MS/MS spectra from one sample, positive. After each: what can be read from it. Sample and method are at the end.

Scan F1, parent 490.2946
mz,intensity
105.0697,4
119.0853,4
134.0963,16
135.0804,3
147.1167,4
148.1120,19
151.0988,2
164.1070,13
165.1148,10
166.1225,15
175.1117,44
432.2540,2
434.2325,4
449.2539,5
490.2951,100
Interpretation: Tentative composition C31H40NO4+. Retention 4.0 min.
Annotated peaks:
  490.2951 C31H40NO4+ (precursor)
  449.2539 C28H35NO4+•
  434.2325 C27H32NO4+ (loss of C4H8)
  432.2540 C28H34NO3+ (loss of C3H6O)
  175.1117 C12H15O+
  166.1225 C10H16NO+
  165.1148 C10H15NO+•
  164.1070 C10H14NO+
  148.1120 C10H14N+
  147.1167 C11H15+
  135.0804 C9H11O+
  134.0963 C9H12N+
  119.0853 C9H11+
  105.0697 C8H9+

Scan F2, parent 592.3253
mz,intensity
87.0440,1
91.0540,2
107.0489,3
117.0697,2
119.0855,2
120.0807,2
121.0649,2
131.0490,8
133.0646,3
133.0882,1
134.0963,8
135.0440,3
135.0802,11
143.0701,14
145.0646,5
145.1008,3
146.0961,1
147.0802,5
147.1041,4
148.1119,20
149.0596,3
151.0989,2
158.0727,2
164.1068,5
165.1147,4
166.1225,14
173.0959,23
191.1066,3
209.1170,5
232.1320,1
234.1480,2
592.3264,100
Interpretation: Tentative composition C35H46NO7+. Retention 3.6 min.
Annotated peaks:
  592.3264 C35H46NO7+ (precursor)
  234.1480 C14H20NO2+
  232.1320 C14H18NO2+
  209.1170 C12H17O3+
  191.1066 C12H15O2+
  173.0959 C12H13O+
  166.1225 C10H16NO+
  165.1147 C10H15NO+•
  164.1068 C10H14NO+
  151.0989 C9H13NO+•
  149.0596 C9H9O2+
  148.1119 C10H14N+
  147.1041 C10H13N+•
  147.0802 C10H11O+
  146.0961 C10H12N+
  145.1008 C11H13+
  145.0646 C10H9O+
  143.0701 C7H11O3+
  135.0802 C9H11O+
  135.0440 C8H7O2+
  134.0963 C9H12N+
  133.0646 C9H9O+
  131.0490 C9H7O+
  121.0649 C8H9O+
  120.0807 C8H10N+
  119.0855 C9H11+
  117.0697 C9H9+
  107.0489 C7H7O+
  91.0540 C7H7+
  87.0440 C4H7O2+

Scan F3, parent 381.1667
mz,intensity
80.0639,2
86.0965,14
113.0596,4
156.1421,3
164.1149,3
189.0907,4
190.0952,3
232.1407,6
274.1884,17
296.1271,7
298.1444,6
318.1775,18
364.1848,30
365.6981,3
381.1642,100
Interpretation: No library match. No confident formula. Small ions: 113.0596 C6H9O2+, 86.0965 C5H12N+. Retention 3.8 min.

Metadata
Organism: Homo sapiens
Instrument: Q Exactive
Method: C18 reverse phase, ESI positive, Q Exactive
Extract: methanol-water (1:1)
Clinical group: no disease reported
Material: tooth powder
Dataset: phase2 1000 teeth
